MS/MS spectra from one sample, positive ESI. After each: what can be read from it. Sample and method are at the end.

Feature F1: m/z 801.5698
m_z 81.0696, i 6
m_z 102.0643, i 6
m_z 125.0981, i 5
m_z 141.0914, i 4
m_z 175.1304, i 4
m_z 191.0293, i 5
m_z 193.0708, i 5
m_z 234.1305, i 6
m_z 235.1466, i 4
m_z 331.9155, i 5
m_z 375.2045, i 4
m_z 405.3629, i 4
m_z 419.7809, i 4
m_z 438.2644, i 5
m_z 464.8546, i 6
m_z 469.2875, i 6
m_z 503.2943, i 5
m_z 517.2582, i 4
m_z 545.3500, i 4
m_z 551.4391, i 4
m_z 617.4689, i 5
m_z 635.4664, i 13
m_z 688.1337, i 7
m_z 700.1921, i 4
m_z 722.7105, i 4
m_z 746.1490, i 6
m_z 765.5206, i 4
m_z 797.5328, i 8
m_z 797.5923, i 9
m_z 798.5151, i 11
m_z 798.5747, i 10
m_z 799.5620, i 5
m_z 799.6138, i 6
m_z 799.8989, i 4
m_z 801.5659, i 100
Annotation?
Ion formula probably C42H82NaO12+. A better scan would help confirm this. Retention 8.7 min.

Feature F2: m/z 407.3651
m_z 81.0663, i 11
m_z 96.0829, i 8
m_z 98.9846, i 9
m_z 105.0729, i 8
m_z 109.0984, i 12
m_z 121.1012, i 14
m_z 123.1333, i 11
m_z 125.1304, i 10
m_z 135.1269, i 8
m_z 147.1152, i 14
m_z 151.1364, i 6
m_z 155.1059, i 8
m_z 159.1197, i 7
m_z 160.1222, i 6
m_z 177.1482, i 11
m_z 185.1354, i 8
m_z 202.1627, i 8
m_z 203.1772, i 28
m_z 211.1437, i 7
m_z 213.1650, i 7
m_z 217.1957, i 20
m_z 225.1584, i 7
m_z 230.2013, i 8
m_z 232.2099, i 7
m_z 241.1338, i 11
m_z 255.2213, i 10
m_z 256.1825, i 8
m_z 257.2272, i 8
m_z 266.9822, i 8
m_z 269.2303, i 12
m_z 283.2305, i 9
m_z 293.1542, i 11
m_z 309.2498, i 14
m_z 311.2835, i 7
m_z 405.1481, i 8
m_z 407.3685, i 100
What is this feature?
Small ions: 155.1059 C9H15O2+, 121.1012 C9H13+. Retention 8.8 min.

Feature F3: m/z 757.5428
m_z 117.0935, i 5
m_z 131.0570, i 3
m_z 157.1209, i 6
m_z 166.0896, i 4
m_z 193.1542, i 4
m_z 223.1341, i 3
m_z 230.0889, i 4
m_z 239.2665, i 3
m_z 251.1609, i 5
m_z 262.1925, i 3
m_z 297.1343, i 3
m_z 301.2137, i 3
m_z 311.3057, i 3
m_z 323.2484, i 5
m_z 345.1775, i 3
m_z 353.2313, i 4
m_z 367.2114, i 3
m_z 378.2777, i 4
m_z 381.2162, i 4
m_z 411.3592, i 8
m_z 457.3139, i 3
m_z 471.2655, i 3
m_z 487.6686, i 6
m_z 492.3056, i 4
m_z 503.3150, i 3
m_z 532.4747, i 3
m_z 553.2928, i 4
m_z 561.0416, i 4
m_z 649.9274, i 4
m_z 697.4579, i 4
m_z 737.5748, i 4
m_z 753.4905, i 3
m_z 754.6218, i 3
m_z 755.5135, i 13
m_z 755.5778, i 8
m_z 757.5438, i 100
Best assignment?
Ion formula probably C40H78NaO11+. Another ion of the same compound would help confirm this. Retention 8.8 min.

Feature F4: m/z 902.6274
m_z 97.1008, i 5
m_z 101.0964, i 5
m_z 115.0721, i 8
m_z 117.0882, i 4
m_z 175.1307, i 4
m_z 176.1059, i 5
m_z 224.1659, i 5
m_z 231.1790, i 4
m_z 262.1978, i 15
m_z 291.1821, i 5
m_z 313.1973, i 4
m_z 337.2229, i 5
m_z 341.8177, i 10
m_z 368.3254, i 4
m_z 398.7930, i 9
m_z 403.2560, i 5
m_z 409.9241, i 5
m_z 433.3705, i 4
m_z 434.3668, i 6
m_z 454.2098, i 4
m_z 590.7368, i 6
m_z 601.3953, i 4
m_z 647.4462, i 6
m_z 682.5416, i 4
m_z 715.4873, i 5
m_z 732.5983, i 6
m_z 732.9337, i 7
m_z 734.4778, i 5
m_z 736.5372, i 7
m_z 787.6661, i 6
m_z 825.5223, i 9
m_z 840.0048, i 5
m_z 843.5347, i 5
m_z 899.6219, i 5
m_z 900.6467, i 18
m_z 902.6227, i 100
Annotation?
Small ions: 101.0964 C6H13O+, 97.1008 C7H13+. Retention 8.9 min.

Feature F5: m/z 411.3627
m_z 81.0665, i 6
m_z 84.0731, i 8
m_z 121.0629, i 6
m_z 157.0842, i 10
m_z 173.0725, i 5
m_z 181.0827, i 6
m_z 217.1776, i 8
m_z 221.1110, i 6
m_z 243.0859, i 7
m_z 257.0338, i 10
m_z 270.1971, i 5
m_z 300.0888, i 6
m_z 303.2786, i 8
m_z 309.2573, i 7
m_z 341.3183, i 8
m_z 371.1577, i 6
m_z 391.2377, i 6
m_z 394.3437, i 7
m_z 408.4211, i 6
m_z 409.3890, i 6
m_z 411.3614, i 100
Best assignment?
Ion formula probably C29H47O+. A better scan would help confirm this. Retention 9.0 min.

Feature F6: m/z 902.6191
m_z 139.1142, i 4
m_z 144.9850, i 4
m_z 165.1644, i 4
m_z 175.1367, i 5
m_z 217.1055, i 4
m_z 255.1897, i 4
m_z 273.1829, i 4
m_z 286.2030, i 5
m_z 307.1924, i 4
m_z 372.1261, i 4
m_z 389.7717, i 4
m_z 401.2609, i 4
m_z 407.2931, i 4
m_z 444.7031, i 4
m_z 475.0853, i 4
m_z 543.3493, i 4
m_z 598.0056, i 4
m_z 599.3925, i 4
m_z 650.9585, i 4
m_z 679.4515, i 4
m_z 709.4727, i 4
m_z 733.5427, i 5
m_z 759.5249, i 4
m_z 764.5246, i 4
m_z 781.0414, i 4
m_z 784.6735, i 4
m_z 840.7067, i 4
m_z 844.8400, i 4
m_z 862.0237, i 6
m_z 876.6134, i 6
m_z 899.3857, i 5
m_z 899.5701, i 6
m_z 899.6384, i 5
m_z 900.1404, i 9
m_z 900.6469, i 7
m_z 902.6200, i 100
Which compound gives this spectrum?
Ion formula probably C48H88NO14+. Retention 9.0 min.

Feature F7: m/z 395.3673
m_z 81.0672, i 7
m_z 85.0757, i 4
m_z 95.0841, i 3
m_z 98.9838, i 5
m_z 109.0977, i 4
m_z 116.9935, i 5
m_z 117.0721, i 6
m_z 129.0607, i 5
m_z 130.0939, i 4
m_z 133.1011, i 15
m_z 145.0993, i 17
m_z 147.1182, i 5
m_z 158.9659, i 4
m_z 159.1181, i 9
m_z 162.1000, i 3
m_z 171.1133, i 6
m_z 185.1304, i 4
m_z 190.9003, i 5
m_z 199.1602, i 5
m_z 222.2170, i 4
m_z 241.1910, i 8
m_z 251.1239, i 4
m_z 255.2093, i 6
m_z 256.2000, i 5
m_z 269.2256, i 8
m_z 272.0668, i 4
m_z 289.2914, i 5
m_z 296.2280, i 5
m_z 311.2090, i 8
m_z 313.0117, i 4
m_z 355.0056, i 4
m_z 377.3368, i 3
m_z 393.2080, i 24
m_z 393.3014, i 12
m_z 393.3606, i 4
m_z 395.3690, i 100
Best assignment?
Small ions: 133.1011 C10H13+, 85.0757 C4H9N2+. Retention 9.1 min.

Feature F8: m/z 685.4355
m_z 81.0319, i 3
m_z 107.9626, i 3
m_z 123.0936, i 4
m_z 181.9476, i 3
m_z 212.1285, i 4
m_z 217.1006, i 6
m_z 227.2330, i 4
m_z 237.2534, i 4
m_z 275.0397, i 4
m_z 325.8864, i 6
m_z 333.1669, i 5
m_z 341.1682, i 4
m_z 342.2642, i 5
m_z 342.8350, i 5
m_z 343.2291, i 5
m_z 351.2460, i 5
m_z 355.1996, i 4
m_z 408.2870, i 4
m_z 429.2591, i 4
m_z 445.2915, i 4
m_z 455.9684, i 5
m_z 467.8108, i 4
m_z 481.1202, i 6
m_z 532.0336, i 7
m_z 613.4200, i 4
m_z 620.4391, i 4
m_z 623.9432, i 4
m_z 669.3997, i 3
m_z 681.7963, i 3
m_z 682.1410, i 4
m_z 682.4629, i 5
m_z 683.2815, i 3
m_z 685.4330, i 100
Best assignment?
Composition C42H63NaO4P+; not identified further. Another ion of the same compound would help confirm this. Retention 10.0 min.

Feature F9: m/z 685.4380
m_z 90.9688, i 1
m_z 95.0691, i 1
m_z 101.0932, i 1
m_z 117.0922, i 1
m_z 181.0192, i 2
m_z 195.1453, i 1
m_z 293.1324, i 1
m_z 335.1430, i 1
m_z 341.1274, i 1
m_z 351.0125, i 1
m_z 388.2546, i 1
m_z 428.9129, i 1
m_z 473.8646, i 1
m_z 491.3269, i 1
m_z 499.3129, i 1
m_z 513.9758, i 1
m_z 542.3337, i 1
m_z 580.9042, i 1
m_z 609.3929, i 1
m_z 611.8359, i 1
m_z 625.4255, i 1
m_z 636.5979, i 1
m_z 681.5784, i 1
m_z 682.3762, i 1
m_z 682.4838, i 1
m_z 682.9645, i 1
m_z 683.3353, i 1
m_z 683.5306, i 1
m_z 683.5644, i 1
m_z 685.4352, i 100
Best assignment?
Ion formula probably C42H63NaO4P+. Another ion of the same compound would help confirm this. Retention 10.0 min.

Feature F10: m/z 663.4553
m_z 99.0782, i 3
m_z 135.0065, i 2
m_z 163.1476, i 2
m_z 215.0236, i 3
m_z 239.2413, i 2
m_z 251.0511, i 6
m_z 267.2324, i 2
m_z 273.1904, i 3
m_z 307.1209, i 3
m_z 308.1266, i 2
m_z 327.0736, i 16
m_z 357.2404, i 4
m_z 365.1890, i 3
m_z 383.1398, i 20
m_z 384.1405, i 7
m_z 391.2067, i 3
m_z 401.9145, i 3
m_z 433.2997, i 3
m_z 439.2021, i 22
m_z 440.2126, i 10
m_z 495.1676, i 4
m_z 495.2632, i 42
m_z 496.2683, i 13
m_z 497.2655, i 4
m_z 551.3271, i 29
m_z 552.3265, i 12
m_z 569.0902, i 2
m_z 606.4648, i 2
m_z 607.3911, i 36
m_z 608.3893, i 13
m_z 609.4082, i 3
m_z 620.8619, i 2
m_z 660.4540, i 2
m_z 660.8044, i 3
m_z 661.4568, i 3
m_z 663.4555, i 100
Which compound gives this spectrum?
Precursor loses C4H8 to 607.3911. Small ions: 163.1476 C12H19+. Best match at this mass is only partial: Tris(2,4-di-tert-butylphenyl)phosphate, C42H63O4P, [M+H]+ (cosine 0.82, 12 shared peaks). Retention 10.0 min.

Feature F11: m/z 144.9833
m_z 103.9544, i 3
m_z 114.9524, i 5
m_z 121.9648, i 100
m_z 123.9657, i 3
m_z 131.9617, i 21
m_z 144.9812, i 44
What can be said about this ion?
Likely inorganic or metal-containing ion. Retention 10.2 min.

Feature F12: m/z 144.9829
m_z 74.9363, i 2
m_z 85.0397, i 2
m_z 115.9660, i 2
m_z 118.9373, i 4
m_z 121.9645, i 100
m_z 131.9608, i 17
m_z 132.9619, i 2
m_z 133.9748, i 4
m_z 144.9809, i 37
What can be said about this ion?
Likely inorganic or metal-containing ion. Retention 10.2 min.

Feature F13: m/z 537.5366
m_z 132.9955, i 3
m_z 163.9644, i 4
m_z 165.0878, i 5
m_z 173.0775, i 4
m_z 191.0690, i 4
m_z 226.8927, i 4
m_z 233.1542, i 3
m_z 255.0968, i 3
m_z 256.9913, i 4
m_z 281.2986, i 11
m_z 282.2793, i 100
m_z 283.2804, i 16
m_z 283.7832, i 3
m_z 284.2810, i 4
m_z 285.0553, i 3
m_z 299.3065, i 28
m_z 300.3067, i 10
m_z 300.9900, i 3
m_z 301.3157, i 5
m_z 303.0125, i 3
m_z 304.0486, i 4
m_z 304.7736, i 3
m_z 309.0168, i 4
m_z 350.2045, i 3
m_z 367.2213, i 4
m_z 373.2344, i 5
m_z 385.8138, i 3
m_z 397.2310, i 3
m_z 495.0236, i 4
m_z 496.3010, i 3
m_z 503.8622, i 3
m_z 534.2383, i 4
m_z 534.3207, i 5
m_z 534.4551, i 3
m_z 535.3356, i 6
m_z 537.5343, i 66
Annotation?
Composition C34H69N2O2+; not identified further. A better scan would help confirm this. Retention 10.3 min.

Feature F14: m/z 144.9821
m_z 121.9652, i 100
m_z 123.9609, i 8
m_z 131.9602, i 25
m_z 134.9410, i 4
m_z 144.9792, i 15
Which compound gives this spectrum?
Likely inorganic or metal-containing ion. Retention 10.3 min.

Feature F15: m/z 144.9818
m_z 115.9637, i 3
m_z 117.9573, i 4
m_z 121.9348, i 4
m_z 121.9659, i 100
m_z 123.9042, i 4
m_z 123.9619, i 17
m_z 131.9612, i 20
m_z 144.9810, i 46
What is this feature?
Likely inorganic or metal-containing ion. Retention 10.4 min.

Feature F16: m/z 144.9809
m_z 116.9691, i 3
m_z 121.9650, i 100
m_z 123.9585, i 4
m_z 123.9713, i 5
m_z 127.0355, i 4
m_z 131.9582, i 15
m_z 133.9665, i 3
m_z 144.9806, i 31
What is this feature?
Likely inorganic or metal-containing ion. Retention 10.5 min.
